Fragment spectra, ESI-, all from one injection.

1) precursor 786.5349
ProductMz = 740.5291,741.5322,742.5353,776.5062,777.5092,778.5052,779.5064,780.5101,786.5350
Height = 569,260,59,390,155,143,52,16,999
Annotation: Ion formula probably C38H72N7O10-. This scan alone may not settle the call.

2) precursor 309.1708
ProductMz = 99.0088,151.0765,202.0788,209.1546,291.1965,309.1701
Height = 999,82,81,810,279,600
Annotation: Ion formula probably C17H25O5-. Estimated probability 0.52.
Peak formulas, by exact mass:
- 99.0088 = C4H3O3-
- 151.0765 = C9H11O2-
- 209.1546 = C13H21O2-
- 309.1701 = precursor

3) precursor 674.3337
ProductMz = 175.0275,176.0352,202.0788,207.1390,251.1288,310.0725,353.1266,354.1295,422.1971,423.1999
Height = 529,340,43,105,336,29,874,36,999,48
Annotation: Ranked ion formulas (unconfirmed): C39H48NO9- 0.78. The first would be C39H49NO9 as [M-H]-. If C39H48NO9-: peaks explained: 422.1971 C25H28NO5-, 251.1288 C14H19O4-, 207.1390 C13H19O2-, 176.0352 C9H6NO3-. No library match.

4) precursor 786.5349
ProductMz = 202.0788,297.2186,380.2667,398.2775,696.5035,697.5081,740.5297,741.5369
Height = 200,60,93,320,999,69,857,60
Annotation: Ion formula probably C38H72N7O10-. Estimated probability 0.83.
Peak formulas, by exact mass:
- 297.2186 = C16H29N2O3-
- 380.2667 = C19H34N5O3-
- 398.2775 = C19H36N5O4-
- 696.5035 = C35H66N7O7-
- 740.5297 = C37H70N7O8-

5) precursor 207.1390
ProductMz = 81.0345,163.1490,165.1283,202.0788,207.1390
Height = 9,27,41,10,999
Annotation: Tentatively 5-Heptylresorcinol, CCCCCCCc1cc(O)cc(O)c1 (C13H20O2, [M-H]-). Estimated probability 0.51.
Possible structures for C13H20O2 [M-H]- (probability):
- 5-Heptylresorcinol, CCCCCCCc1cc(O)cc(O)c1 0.51
- 5-(5-methylhexyl)benzene-1,3-diol, CC(C)CCCCc1cc(O)cc(O)c1 0.05
- other 0.44
Peak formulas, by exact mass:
- 81.0345 = C5H5O-
- 163.1490 = C12H19-
- 165.1283 = C11H17O-
- 207.1390 = precursor

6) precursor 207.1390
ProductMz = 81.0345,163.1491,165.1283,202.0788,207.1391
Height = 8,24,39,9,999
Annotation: Tentatively 5-Heptylresorcinol, CCCCCCCc1cc(O)cc(O)c1 (C13H20O2, [M-H]-). Estimated probability 0.51.
Possible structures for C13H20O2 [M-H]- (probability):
- 5-Heptylresorcinol, CCCCCCCc1cc(O)cc(O)c1 0.51
- 5-(5-methylhexyl)benzene-1,3-diol, CC(C)CCCCc1cc(O)cc(O)c1 0.05
- other 0.44
Peak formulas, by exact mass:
- 81.0345 = C5H5O-
- 163.1491 = C12H19-
- 165.1283 = C11H17O-
- 207.1391 = precursor

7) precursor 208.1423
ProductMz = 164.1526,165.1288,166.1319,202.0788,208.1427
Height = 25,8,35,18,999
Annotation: Ion formula C13H19O2-; adduct and structure open. The selected precursor is its M+1 isotope peak.

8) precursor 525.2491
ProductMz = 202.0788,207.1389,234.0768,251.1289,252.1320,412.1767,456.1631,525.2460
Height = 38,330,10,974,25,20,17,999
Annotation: Ion formula probably C28H38NaO8-. This ion alone may not settle the call. Estimated probability 0.74.
Peak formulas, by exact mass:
- 207.1389 = C13H19O2-
- 251.1289 = C14H19O4-
- 525.2460 = precursor

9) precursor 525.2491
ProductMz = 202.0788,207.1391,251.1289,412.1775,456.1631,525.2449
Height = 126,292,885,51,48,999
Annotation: Ion formula probably C28H38NaO8-. This ion alone may not settle the call. Estimated probability 0.72.
Peak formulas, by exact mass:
- 207.1391 = C13H19O2-
- 251.1289 = C14H19O4-
- 525.2449 = precursor

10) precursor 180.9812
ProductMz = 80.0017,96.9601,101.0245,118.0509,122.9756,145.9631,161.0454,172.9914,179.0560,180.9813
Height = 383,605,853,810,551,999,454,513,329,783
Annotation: Ion formula C4H5O6S-; adduct and structure open. This scan alone may not settle the call.

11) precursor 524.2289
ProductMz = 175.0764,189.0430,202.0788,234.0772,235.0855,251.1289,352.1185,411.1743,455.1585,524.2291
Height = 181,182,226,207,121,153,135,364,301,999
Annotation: C29H34NO8-; most likely C29H35NO8 as [M-H]-. No structure assigned. Estimated probability 0.86.
Peak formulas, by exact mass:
- 175.0764 = C11H11O2-
- 189.0430 = C10H7NO3-•
- 234.0772 = C12H12NO4-
- 235.0855 = C12H13NO4-•
- 251.1289 = C14H19O4-
- 352.1185 = C20H18NO5-
- 455.1585 = C24H25NO8-•
- 524.2291 = precursor

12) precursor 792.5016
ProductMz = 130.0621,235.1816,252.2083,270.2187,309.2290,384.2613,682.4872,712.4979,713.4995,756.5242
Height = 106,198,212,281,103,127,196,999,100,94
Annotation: Tentatively Aspercryptin A1, CCCCCCCCCCC(CO)NC(=O)C(CC(N)=O)NC(=O)C(CCCCCC)NC(=O)C(NC(=O)C(NC(=O)C(N)CO)C(C)O)C(C)CC or a related isomer (C37H71N7O9, [M+Cl]-). This ion alone may not settle the call. Estimated probability 0.61.
Peak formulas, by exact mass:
- 130.0621 = C4H8N3O2-
- 235.1816 = C14H23N2O-
- 252.2083 = C14H26N3O-
- 270.2187 = C14H28N3O2-
- 756.5242 = C37H70N7O9-

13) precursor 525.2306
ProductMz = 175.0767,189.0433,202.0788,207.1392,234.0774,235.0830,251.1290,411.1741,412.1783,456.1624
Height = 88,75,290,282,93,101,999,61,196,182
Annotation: C29H34NO8-; most likely C29H35NO8 as [M-H]-. No structure assigned. The selected precursor is its M+1 isotope peak. Estimated probability 0.74.

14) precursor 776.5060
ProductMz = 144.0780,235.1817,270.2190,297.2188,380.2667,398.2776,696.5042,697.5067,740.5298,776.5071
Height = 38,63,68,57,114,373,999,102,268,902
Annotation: Ion formula probably C37H71ClN7O8-.

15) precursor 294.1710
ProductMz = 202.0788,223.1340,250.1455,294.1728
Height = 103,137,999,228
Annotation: C16H24NO4-; most likely C16H25NO4 as [M-H]-. No structure assigned. Estimated probability 0.80.
Possible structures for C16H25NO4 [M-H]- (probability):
- penicillenol C1, CC=CCCCC(C)C(O)=C1C(=O)C(C(C)O)N(C)C1=O 0.13
- other 0.87
Peak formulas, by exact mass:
- 223.1340 = C13H19O3-
- 250.1455 = C14H20NO3-
- 294.1728 = precursor

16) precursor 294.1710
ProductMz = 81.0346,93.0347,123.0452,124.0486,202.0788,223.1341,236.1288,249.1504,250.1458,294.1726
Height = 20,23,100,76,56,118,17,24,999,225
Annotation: C16H24NO4-; most likely C16H25NO4 as [M-H]-. No structure assigned. Estimated probability 0.81.
Possible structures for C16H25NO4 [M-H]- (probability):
- penicillenol C1, CC=CCCCC(C)C(O)=C1C(=O)C(C(C)O)N(C)C1=O 0.13
- other 0.87
Peak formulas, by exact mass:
- 123.0452 = C7H7O2-
- 223.1341 = C13H19O3-
- 250.1458 = C14H20NO3-
- 294.1726 = precursor

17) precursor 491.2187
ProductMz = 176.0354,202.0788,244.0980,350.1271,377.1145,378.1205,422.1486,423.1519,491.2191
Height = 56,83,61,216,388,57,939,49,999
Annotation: Ranked ion formulas (unconfirmed): C28H31N2O6- 0.87. The first would be C28H32N2O6 as [M-H]-. If C28H31N2O6-: fragments: 377.1145 C21H17N2O5-, 244.0980 C14H14NO3-, 176.0354 C9H6NO3-. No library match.

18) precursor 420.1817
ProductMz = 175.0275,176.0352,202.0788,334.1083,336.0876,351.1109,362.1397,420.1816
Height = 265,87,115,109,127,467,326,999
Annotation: C25H26NO5-; most likely C25H27NO5 as [M-H]-. No structure assigned. Estimated probability 0.84.
Peak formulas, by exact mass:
- 175.0275 = C9H5NO3-•
- 176.0352 = C9H6NO3-
- 334.1083 = C20H16NO4-
- 336.0876 = C19H14NO5-
- 351.1109 = C20H17NO5-•
- 362.1397 = C22H20NO4-
- 420.1816 = precursor

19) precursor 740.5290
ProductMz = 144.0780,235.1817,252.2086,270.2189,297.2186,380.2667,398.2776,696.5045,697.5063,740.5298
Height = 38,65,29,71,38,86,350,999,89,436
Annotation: Ion formula probably C37H70N7O8-.

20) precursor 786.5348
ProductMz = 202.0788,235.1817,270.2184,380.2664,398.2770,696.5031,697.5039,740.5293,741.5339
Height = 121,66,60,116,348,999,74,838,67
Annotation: Ion formula probably C38H72N7O10-. Estimated probability 0.83.
Peak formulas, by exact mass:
- 235.1817 = C14H23N2O-
- 270.2184 = C14H28N3O2-
- 380.2664 = C19H34N5O3-
- 696.5031 = C35H66N7O7-
- 740.5293 = C37H70N7O8-

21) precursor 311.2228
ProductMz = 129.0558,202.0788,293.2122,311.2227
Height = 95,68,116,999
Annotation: A weak lead: FA 18:2;O2, C18H32O4, [M-H]-. Estimated probability 0.70.
Peak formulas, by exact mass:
- 129.0558 = C6H9O3-
- 293.2122 = C18H29O3-
- 311.2227 = precursor

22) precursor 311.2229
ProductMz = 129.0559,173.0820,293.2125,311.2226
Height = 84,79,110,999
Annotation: A weak lead: FA 18:2;O2, C18H32O4, [M-H]-. Estimated probability 0.52.
Peak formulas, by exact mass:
- 129.0559 = C6H9O3-
- 173.0820 = C8H13O4-
- 293.2125 = C18H29O3-
- 311.2226 = precursor

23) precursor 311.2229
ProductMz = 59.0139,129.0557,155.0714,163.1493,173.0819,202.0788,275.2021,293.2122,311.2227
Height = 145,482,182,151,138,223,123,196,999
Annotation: A weak lead: FA 18:2;O2, C18H32O4, [M-H]-. Estimated probability 0.67.
Peak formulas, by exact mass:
- 59.0139 = C2H3O2-
- 129.0557 = C6H9O3-
- 155.0714 = C8H11O3-
- 163.1493 = C12H19-
- 173.0819 = C8H13O4-
- 275.2021 = C18H27O2-
- 293.2122 = C18H29O3-
- 311.2227 = precursor

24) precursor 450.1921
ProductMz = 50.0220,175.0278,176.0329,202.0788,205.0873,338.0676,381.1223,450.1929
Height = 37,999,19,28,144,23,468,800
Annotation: Ion formula probably C26H28NO6-. Estimated probability 0.68.
Peak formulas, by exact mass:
- 175.0278 = C9H5NO3-•
- 205.0873 = C12H13O3-
- 381.1223 = C21H19NO6-•
- 450.1929 = precursor

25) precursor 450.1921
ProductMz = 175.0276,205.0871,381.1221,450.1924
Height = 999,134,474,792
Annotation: Ion formula probably C26H28NO6-. Estimated probability 0.68.
Peak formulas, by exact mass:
- 175.0276 = C9H5NO3-•
- 205.0871 = C12H13O3-
- 381.1221 = C21H19NO6-•
- 450.1924 = precursor

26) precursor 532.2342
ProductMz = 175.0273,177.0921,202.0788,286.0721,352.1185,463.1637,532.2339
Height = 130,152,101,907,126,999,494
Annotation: C31H34NO7-; most likely C31H35NO7 as [M-H]-. No structure assigned. Estimated probability 0.71.
Peak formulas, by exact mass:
- 175.0273 = C9H5NO3-•
- 177.0921 = C11H13O2-
- 286.0721 = C15H12NO5-
- 352.1185 = C20H18NO5-
- 463.1637 = C26H25NO7-•
- 532.2339 = precursor

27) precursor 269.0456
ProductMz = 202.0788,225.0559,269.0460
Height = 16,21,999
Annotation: Tentatively Emodin, Cc1cc(O)c2c(c1)C(=O)c1cc(O)cc(O)c1C2=O (C15H10O5, [M-H]-). Estimated probability 0.54.
Possible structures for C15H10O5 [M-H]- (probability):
- Emodin, Cc1cc(O)c2c(c1)C(=O)c1cc(O)cc(O)c1C2=O 0.54
- Rheinanthrone, O=C(O)c1cc(O)c2c(c1)Cc1cccc(O)c1C2=O 0.07
- 6,8-dihydroxy-3-(4-hydroxyphenyl)isochromen-1-one, O=c1oc(-c2ccc(O)cc2)cc2cc(O)cc(O)c12 0.03
- Cc1cc(O)c2c(c1)oc1cc(O)c3c(c12)COC3=O 0.03
- other 0.33
Peak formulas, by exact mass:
- 225.0559 = C14H9O3-
- 269.0460 = precursor

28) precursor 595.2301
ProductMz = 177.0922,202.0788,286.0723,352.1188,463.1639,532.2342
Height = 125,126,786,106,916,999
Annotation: Ranked ion formulas (unconfirmed): C31H35N2O10- 0.57. The first would be C31H36N2O10 as [M-H]-. If C31H35N2O10-: fragment formulas: 352.1188 C20H18NO5-, 286.0723 C15H12NO5-, 177.0922 C11H13O2-. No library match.

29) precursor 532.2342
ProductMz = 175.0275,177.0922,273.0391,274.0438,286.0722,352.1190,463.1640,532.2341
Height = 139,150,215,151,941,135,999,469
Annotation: C31H34NO7-; most likely C31H35NO7 as [M-H]-. No structure assigned. Estimated probability 0.70.
Peak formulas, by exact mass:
- 175.0275 = C9H5NO3-•
- 177.0922 = C11H13O2-
- 286.0722 = C15H12NO5-
- 352.1190 = C20H18NO5-
- 463.1640 = C26H25NO7-•
- 532.2341 = precursor

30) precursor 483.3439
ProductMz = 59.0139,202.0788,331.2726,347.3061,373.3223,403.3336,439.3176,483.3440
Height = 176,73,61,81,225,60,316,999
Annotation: C26H47N2O6-; most likely C26H48N2O6 as [M-H]-. No structure assigned. Estimated probability 0.71.
Peak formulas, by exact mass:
- 59.0139 = C2H3O2-
- 347.3061 = C22H39N2O-
- 373.3223 = C24H41N2O-
- 403.3336 = C25H43N2O2-
- 439.3176 = C24H43N2O5-
- 483.3440 = precursor

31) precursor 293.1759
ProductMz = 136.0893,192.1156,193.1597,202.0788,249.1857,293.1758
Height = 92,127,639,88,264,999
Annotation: C17H25O4-; most likely C17H26O4 as [M-H]-. No structure assigned. Estimated probability 0.81.
Peak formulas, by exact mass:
- 136.0893 = C9H12O-•
- 192.1156 = C12H16O2-•
- 193.1597 = C13H21O-
- 249.1857 = C16H25O2-
- 293.1758 = precursor

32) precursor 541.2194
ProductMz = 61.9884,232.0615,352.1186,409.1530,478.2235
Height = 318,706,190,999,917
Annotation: Ranked ion formulas (unconfirmed): C28H33N2O9- 0.67. If C28H33N2O9-: assigned ions: 352.1186 C20H18NO5-, 232.0615 C12H10NO4-. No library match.

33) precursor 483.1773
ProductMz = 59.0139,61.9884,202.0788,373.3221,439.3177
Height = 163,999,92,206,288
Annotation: Small ions: 59.0139 C2H3O2-. Ranked ion formulas (unconfirmed): C25H27N2O8- 0.46. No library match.

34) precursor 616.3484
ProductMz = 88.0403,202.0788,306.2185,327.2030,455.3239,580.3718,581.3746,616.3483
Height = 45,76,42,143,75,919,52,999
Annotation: Ion formula probably C29H51ClN5O7-. Estimated probability 0.68.
Peak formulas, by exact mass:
- 88.0403 = C3H6NO2-
- 306.2185 = C17H28N3O2-
- 327.2030 = C15H27N4O4-
- 455.3239 = C23H43N4O5-
- 580.3718 = C29H50N5O7-
- 616.3483 = precursor
